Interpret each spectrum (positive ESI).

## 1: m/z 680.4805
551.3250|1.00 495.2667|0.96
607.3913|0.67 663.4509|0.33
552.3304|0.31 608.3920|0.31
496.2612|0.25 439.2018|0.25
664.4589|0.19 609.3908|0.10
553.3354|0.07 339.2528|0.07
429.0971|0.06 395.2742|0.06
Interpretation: [M+NH4]+ of C42H63O4P, probably Tris(2,4-di-tert-butylphenyl)phosphate, CC(C)(C)c1ccc(OP(=O)(Oc2ccc(C(C)(C)C)cc2C(C)(C)C)Oc2ccc(C(C)(C)C)cc2C(C)(C)C)c(C(C)(C)C)c1. Observed at 11.2 min.

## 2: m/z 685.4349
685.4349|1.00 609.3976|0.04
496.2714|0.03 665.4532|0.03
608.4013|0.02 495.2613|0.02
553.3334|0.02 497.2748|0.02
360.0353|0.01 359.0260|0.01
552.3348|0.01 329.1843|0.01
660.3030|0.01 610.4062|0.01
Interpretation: Best ion formula, uncertain: C42H63NaO4P+. This ion alone may not settle the call. Observed at 11.3 min.

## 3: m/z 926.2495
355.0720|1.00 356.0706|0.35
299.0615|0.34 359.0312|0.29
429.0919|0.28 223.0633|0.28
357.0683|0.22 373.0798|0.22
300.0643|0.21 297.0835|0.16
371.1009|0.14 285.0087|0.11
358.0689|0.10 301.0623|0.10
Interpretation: Likely siloxane background ion. Observed at 11.2 min.

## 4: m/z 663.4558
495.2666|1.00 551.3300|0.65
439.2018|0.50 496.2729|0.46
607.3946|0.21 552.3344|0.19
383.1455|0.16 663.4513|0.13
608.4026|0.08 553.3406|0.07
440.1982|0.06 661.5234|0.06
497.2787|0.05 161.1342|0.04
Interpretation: The ion is C42H64O4P+. Observed at 11.3 min.

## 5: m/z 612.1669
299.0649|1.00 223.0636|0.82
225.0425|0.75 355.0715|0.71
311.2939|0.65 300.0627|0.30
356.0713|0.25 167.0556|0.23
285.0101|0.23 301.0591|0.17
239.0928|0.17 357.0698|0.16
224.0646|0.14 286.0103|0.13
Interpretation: By mass alone: 167.0556 C6H7N4O2+. No confident formula. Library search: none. Observed at 10.9 min.

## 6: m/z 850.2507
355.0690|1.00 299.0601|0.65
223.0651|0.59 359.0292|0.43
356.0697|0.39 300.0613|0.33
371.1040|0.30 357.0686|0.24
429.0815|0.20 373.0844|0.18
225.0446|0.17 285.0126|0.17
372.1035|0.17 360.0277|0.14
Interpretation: Likely siloxane background ion. Observed at 10.3 min.

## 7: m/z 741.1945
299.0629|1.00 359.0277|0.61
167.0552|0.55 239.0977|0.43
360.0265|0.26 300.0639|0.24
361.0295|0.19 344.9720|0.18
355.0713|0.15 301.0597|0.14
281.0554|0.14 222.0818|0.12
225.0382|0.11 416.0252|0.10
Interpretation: Likely siloxane background ion. Observed at 11.1 min.

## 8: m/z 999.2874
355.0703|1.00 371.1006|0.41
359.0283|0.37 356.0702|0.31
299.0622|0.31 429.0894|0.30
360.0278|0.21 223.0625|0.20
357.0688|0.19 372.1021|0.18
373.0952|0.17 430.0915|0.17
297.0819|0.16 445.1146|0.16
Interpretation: Likely siloxane background ion. Observed at 11.4 min.

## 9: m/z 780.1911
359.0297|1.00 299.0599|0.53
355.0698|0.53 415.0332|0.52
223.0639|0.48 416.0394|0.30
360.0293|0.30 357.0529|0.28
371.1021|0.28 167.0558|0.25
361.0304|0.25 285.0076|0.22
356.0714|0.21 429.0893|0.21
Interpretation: Likely siloxane background ion. Observed at 9.8 min.

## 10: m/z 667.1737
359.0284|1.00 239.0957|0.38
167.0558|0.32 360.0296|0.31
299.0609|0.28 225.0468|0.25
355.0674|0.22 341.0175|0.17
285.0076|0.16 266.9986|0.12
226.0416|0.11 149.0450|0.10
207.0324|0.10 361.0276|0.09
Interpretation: Likely siloxane background ion. Observed at 10.6 min.

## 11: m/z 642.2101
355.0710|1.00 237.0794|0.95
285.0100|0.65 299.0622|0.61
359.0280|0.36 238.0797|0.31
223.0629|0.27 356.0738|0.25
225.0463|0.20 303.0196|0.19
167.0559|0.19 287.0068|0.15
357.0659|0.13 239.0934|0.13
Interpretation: Likely siloxane background ion. Observed at 10.9 min.

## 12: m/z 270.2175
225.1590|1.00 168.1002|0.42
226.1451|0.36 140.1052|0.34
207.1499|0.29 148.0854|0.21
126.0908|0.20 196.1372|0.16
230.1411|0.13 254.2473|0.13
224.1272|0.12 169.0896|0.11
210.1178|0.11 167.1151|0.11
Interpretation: Best ion formula, uncertain: C14H28N3O2+. This scan alone may not settle the call. Observed at 10.5 min.

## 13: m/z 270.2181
225.1597|1.00[C12H21N2O2+ (loss of C2H7N)] 226.1443|0.50
168.1028|0.40 207.1486|0.30[C12H19N2O+ (loss of C2H9NO)]
140.1060|0.30[C8H14NO+] 224.1278|0.20
270.2177|0.20[C14H28N3O2+ precursor] 126.0933|0.15
98.0607|0.13 169.0864|0.13
141.0914|0.09 167.0726|0.08
182.0753|0.08 180.1407|0.08
Interpretation: Likely formula C14H27N3O2 ([M+H]+, ion C14H28N3O2+). This scan alone may not settle the call. Observed at 11.0 min.

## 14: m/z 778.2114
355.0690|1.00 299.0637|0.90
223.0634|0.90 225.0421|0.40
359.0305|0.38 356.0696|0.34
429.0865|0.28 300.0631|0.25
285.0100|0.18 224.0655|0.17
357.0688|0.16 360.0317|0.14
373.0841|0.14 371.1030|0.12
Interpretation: Likely siloxane background ion. Observed at 10.2 min.

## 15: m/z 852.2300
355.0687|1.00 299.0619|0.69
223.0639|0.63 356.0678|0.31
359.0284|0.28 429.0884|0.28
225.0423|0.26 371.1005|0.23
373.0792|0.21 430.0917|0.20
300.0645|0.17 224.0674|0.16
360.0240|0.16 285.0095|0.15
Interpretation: Likely siloxane background ion. Observed at 10.7 min.

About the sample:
Mass spectrometer: maXis
Run details: run type: blank
Project: C.acnes and S.aureus BHI coculture
MassIVE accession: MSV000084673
